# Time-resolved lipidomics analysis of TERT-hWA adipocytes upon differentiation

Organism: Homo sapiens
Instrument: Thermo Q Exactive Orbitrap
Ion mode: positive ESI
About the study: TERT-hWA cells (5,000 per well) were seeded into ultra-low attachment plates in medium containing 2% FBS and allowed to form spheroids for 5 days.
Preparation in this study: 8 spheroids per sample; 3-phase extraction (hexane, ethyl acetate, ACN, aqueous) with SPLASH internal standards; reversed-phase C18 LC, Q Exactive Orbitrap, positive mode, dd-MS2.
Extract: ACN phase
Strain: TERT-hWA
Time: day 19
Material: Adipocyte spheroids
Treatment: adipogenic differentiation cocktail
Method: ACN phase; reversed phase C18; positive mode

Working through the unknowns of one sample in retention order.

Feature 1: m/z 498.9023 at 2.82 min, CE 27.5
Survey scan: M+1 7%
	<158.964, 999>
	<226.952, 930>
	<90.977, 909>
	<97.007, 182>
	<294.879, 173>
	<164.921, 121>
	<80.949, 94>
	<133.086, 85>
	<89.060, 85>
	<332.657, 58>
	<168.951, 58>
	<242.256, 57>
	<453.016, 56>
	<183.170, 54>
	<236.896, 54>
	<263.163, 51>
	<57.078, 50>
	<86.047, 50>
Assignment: Probably not a sample metabolite as such: salt cluster ion, C7H3O10F6Na6+.

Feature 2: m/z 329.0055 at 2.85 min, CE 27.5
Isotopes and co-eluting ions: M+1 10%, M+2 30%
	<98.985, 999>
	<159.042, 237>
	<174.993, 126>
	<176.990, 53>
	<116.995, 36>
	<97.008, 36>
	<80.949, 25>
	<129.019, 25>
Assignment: Ion formula probably C9H19Cl3O4P+. What was isolated is the M+2 isotope of that ion.

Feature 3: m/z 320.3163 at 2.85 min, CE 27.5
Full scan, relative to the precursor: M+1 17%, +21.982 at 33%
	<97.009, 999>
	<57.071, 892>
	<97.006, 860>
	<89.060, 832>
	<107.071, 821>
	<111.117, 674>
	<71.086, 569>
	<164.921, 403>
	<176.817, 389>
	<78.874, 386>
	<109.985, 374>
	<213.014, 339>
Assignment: Likely formula C18H38O3 ([M+NH4]+, ion C18H42NO3+).
Ranked candidates for C18H38O3 [M+NH4]+: 0.12 2-(2-tetradecoxyethoxy)ethanol, CCCCCCCCCCCCCCOCCOCCO; 0.03 CC(C)CCCCCCCCCCCOCCOCCO (in silico); 0.85 not listed

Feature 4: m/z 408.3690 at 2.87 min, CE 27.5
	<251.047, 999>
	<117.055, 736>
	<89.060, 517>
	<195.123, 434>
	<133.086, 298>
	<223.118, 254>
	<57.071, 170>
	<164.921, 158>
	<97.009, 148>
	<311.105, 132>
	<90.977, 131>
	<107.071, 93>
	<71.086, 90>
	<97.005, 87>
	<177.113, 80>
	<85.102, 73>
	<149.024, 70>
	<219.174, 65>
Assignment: Ion formula probably C22H50NO5+. This spectrum alone may not be enough to confirm it. The spectrum may be mixed.
Ranked candidates for C22H46O5 [M+NH4]+: 0.19 2-[2-[2-(2-tetradecoxyethoxy)ethoxy]ethoxy]ethanol, CCCCCCCCCCCCCCOCCOCCOCCOCCO; 0.81 not listed

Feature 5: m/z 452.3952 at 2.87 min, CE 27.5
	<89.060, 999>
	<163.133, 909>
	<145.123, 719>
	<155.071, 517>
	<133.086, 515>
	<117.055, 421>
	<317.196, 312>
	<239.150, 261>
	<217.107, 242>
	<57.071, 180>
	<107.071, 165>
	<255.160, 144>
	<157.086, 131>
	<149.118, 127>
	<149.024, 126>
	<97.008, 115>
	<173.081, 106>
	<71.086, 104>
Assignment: Likely formula C24H50O6 ([M+NH4]+, ion C24H54NO6+). A better scan would help confirm this. The spectrum may be mixed.
Ranked candidates for C24H50O6 [M+NH4]+: 0.21 CCCCCCCCCCCCCCOCCOCCOCCOCCOCCO; 0.06 CCCCCCCCCCOCCOCCOCCOCCOCCOCCCC; 0.73 not listed

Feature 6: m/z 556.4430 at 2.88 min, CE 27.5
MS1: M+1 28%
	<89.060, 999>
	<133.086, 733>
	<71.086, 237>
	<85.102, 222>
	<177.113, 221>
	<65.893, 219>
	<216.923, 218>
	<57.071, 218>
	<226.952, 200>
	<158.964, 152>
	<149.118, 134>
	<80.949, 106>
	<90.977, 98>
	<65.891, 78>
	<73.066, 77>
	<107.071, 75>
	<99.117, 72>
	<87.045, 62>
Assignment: Likely Octaethylene glycol monododecyl ether, CCCCCCCCCCCCOCCOCCOCCOCCOCCOCCOCCOCCO or a close isomer (C28H58O9, [M+NH4]+). Class: Organooxygen compounds.
Ranked candidates for C28H58O9 [M+NH4]+: 0.71 Octaethylene glycol monododecyl ether, CCCCCCCCCCCCOCCOCCOCCOCCOCCOCCOCCOCCO; 0.29 not listed

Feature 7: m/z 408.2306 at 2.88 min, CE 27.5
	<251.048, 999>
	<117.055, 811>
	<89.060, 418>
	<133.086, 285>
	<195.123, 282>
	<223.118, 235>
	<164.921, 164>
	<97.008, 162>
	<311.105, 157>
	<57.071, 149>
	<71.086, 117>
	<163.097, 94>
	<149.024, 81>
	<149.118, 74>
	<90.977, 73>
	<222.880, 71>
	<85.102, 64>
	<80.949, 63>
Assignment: By mass alone: 163.097 C7H15O4+, 149.118 C7H17O3+, 133.086 C6H13O3+, 117.055 C5H9O3+, 89.060 C4H9O2+. The spectrum may be mixed.

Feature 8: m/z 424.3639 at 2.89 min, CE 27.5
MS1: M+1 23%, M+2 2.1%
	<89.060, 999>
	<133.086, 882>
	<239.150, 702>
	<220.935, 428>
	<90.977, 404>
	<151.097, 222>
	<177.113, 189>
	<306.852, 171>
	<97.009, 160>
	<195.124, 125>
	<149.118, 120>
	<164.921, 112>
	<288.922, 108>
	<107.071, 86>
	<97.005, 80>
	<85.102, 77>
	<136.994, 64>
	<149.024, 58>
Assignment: [M+NH4]+ of C22H46O6; a weak lead is Laureth-5, CCCCCCCCCCCCOCCOCCOCCOCCOCCO or something close to it. Class: Organooxygen compounds.
Ranked candidates for C22H46O6 [M+NH4]+: 0.59 Laureth-5, CCCCCCCCCCCCOCCOCCOCCOCCOCCO; 0.11 CCCCCCCCCCC(C)OCCOCCOCCOCCOCCO; 0.30 not listed

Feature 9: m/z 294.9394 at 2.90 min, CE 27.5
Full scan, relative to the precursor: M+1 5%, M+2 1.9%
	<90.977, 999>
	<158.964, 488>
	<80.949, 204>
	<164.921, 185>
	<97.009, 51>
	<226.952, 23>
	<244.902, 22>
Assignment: Reads as inorganic or metal-containing ion.

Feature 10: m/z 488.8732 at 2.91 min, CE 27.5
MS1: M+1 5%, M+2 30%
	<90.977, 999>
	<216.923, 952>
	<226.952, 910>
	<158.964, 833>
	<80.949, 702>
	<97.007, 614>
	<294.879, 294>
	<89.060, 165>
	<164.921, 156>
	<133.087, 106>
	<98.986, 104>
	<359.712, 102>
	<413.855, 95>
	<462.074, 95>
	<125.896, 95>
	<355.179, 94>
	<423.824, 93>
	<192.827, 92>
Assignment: Reads as inorganic or metal-containing ion.

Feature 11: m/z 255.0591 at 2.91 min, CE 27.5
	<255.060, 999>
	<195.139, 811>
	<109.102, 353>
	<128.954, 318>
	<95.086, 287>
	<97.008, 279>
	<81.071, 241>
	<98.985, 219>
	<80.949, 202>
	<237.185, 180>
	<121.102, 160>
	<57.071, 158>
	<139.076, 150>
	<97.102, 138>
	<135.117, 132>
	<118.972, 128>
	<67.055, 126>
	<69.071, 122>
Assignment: No confident match or formula. The spectrum may be mixed.

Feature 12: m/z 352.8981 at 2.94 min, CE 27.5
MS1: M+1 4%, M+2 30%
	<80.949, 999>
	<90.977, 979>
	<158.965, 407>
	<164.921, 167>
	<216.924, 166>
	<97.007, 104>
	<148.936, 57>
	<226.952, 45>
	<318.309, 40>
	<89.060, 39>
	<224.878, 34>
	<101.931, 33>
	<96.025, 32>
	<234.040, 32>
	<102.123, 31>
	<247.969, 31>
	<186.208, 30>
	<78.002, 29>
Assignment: Reads as inorganic or metal-containing ion.

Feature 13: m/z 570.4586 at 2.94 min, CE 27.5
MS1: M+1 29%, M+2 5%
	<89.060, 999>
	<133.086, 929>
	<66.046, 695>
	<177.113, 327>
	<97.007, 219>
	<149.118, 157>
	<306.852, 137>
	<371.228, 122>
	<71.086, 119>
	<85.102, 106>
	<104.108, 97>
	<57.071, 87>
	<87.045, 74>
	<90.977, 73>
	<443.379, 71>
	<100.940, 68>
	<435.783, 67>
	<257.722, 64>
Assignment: Likely formula C29H60O9 ([M+NH4]+, ion C29H64NO9+). Class: Organooxygen compounds.
Ranked candidates for C29H60O9 [M+NH4]+: 0.17 CCCCCCCCCCCCCOCCOCCOCCOCCOCCOCCOCCOCCO; 0.10 CCCCCCCCCCCC(C)OCCOCCOCCOCCOCCOCCOCCOCCO; 0.05 CCCCCCCCCCOCCOCCOCCOCCOCCOCCOCCOCCOC(C)C; 0.03 CC(C)CCCCCCCCCCOCCOCCOCCOCCOCCOCCOCCOCCO; 0.65 not listed

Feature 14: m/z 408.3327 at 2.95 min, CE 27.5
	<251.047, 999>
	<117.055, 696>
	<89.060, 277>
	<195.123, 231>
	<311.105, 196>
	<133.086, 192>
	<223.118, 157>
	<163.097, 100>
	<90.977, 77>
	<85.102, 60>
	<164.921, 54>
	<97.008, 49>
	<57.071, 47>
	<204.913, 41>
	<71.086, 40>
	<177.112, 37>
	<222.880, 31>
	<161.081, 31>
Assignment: Likely formula C21H42O6 ([M+NH4]+, ion C21H46NO6+). Class: Carboxylic acids and derivatives. The spectrum may be mixed.
Ranked candidates for C21H42O6 [M+NH4]+: 0.43 methyl 2-[2-[2-(2-dodecoxyethoxy)ethoxy]ethoxy]acetate, CCCCCCCCCCCCOCCOCCOCCOCC(=O)OC; 0.57 not listed

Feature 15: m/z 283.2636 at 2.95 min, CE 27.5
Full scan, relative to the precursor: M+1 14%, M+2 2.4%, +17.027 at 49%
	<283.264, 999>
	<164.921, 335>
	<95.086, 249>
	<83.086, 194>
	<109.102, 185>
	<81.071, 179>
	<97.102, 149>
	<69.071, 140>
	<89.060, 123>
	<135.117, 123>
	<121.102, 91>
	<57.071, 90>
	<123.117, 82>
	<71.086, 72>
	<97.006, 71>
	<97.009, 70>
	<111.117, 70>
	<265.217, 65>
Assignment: Likely formula C18H34O2 ([M+H]+, ion C18H35O2+).
